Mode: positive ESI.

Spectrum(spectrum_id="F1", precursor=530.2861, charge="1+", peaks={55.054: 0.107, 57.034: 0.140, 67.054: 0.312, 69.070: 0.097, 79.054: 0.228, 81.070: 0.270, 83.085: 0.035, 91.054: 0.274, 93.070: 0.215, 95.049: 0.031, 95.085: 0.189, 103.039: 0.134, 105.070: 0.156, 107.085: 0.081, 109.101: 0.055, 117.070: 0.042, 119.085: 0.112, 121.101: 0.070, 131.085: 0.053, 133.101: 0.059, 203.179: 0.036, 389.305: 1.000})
Tentative composition C26H45NO8P+. Confidence 0.60. Elutes at 2.9 min.
Peak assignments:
  55.054 C4H7+
  57.034 C3H5O+
  67.054 C5H7+
  69.070 C5H9+
  79.054 C6H7+
  81.070 C6H9+
  91.054 C7H7+
  93.070 C7H9+
  95.085 C7H11+
  103.039 C4H7O3+
  105.070 C8H9+
  107.085 C8H11+
  109.101 C8H13+
  117.070 C9H9+
  119.085 C9H11+
  121.101 C9H13+
  131.085 C10H11+
  133.101 C10H13+
  389.305 C25H41O3+

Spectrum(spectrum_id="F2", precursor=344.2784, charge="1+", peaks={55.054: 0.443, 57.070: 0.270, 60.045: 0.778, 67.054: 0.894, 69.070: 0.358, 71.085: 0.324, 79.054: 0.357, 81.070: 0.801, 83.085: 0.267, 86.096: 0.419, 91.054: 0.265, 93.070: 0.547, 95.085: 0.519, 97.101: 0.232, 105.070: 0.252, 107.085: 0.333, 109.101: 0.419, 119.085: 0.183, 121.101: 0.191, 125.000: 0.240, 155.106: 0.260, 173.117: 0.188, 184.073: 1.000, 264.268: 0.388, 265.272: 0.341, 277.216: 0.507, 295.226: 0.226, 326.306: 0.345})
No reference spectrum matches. Formula: undetermined. Small ions: 173.117 C9H17O3+, 155.106 C9H15O2+, 121.101 C9H13+, 119.085 C9H11+, 109.101 C8H13+, 107.085 C8H11+, 105.070 C8H9+, 97.101 C7H13+, 95.085 C7H11+, 93.070 C7H9+, 91.054 C7H7+, 86.096 C5H12N+, 83.085 C6H11+, 81.070 C6H9+, 79.054 C6H7+, 71.085 C5H11+, 69.070 C5H9+, 67.054 C5H7+, 60.045 C2H6NO+, 57.070 C4H9+, 55.054 C4H7+. Elutes at 3.0 min.

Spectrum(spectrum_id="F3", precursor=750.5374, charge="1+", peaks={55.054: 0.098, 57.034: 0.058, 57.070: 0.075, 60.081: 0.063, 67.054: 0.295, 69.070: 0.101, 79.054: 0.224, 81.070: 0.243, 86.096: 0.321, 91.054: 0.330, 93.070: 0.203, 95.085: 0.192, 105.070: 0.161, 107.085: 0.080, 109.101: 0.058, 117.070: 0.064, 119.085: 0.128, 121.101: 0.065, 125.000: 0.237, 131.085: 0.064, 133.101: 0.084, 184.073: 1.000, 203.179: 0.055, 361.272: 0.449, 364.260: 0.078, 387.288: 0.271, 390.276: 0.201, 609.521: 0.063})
Tentative composition C43H77NO7P+. A better scan would help confirm this. Confidence 0.64. Elutes at 3.3 min.
Peak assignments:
  55.054 C4H7+
  57.034 C3H5O+
  57.070 C4H9+
  60.081 C3H10N+
  67.054 C5H7+
  69.070 C5H9+
  79.054 C6H7+
  81.070 C6H9+
  86.096 C5H12N+
  91.054 C7H7+
  93.070 C7H9+
  95.085 C7H11+
  105.070 C8H9+
  107.085 C8H11+
  109.101 C8H13+
  117.070 C9H9+
  119.085 C9H11+
  121.101 C9H13+
  125.000 C2H6O4P+
  131.085 C10H11+
  133.101 C10H13+
  184.073 C5H15NO4P+
  203.179 C15H23+
  361.272 C23H37O3+
  364.260 C18H39NO4P+
  387.288 C25H39O3+
  390.276 C20H41NO4P+

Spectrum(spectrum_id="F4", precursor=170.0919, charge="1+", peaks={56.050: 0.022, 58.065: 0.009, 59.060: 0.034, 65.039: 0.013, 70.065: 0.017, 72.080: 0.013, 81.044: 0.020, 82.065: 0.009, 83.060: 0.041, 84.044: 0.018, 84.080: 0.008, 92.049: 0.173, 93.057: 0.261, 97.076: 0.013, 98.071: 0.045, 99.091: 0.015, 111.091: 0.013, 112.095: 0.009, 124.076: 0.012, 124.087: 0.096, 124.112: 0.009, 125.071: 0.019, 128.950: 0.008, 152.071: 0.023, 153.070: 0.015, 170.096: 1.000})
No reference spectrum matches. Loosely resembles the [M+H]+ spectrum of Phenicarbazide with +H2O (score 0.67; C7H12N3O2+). Tentative formulas, best first: C7H12N3O2+, score 0.86. If right, neutral C7H11N3O2, [M+H]+. Assuming C7H12N3O2+: main product ions: 125.071 C6H9N2O+, 124.087 C6H10N3+, 111.091 C6H11N2+, 99.091 C5H11N2+, 98.071 C4H8N3+, 97.076 C5H9N2+, 92.049 C6H6N+, 84.044 C4H6NO+, 83.060 C4H7N2+, 81.044 C4H5N2+, 72.080 C4H10N+, 70.065 C4H8N+, 65.039 C5H5+, 59.060 C2H7N2+, 56.050 C3H6N+. Neutral losses: CH2O2 to 124.087. Elutes at 4.6 min.

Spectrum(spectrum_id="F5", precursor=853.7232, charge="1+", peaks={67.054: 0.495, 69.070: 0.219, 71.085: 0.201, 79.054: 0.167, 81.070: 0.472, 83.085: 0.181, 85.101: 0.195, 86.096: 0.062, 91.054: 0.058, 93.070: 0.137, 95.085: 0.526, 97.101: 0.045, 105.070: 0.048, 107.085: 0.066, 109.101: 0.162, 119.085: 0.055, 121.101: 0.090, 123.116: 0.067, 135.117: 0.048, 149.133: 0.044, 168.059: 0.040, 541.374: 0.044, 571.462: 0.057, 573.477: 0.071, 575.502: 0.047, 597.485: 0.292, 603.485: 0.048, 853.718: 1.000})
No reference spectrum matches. Formula: undetermined. Small ions: 149.133 C11H17+, 135.117 C10H15+, 123.116 C9H15+, 121.101 C9H13+, 119.085 C9H11+, 109.101 C8H13+, 107.085 C8H11+, 105.070 C8H9+, 97.101 C7H13+, 95.085 C7H11+, 93.070 C7H9+, 91.054 C7H7+, 86.096 C5H12N+, 85.101 C6H13+, 83.085 C6H11+, 81.070 C6H9+, 79.054 C6H7+, 71.085 C5H11+, 69.070 C5H9+, 67.054 C5H7+. Elutes at 5.1 min.

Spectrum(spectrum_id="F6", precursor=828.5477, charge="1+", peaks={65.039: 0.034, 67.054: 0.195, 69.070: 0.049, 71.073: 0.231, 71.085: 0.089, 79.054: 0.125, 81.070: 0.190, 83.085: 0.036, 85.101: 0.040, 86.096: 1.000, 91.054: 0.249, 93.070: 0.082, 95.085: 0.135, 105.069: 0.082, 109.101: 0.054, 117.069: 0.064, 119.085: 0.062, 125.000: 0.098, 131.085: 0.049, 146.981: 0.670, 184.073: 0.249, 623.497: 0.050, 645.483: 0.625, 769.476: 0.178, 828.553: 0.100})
Likely formula C46H80NO8P ([M+Na]+, ion C46H80NNaO8P+). Likely class: Glycerophospholipids. Confidence 0.84. Elutes at 5.6 min.
Peak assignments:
  67.054 C5H7+
  69.070 C5H9+
  71.085 C5H11+
  79.054 C6H7+
  81.070 C6H9+
  86.096 C5H12N+
  91.054 C7H7+
  93.070 C7H9+
  95.085 C7H11+
  105.069 C8H9+
  109.101 C8H13+
  117.069 C9H9+
  119.085 C9H11+
  131.085 C10H11+
  146.981 C2H5NaO4P+
  769.476 C43H71NaO8P+
  828.553 C46H80NNaO8P+ precursor

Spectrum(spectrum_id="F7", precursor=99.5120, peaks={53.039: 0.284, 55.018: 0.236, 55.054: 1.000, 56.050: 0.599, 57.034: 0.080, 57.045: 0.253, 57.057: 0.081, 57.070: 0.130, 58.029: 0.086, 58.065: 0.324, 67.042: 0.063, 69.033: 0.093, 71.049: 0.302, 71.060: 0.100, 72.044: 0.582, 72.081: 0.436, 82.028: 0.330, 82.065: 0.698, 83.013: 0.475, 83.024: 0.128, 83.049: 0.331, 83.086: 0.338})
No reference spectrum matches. Formula: undetermined. Elutes at 5.7 min.

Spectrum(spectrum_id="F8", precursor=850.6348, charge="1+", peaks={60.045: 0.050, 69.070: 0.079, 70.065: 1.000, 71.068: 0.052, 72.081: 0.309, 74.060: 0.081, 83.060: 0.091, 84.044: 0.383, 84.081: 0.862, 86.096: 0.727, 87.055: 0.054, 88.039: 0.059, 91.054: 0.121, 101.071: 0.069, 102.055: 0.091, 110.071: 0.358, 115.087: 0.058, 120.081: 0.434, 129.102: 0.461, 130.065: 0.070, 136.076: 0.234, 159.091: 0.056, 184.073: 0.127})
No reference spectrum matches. Formula: undetermined. Small ions: 159.091 C10H11N2+, 136.076 C8H10NO+, 130.065 C9H8N+, 129.102 C6H13N2O+, 120.081 C8H10N+, 115.087 C5H11N2O+, 110.071 C5H8N3+, 102.055 C4H8NO2+, 101.071 C4H9N2O+, 91.054 C7H7+, 88.039 C3H6NO2+, 87.055 C3H7N2O+, 86.096 C5H12N+, 84.081 C5H10N+, 84.044 C4H6NO+, 83.060 C4H7N2+, 74.060 C3H8NO+, 72.081 C4H10N+, 70.065 C4H8N+, 69.070 C5H9+. Elutes at 5.8 min.

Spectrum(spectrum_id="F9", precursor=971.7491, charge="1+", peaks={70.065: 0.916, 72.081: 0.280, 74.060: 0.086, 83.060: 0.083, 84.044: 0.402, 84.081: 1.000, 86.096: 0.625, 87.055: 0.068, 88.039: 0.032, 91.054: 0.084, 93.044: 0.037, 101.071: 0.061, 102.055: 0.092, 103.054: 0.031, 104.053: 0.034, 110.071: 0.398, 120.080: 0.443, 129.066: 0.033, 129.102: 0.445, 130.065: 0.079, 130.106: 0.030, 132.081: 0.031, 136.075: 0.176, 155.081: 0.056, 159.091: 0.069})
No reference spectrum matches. Formula: undetermined. Small ions: 159.091 C10H11N2+, 155.081 C7H11N2O2+, 136.075 C8H10NO+, 130.065 C9H8N+, 129.102 C6H13N2O+, 120.080 C8H10N+, 110.071 C5H8N3+, 102.055 C4H8NO2+, 101.071 C4H9N2O+, 91.054 C7H7+, 87.055 C3H7N2O+, 86.096 C5H12N+, 84.081 C5H10N+, 84.044 C4H6NO+, 83.060 C4H7N2+, 74.060 C3H8NO+, 72.081 C4H10N+, 70.065 C4H8N+. Elutes at 5.9 min.

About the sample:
Organism or sample type: Mus musculus
Instrument: Q Exactive
Study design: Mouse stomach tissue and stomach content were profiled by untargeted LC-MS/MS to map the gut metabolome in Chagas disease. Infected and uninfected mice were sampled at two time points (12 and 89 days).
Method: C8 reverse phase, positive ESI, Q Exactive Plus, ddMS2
Stomach position: right
Time: 12 days
Health: uninfected
Material: stomach tissue
Project: Mice GIMap Stomach Positive
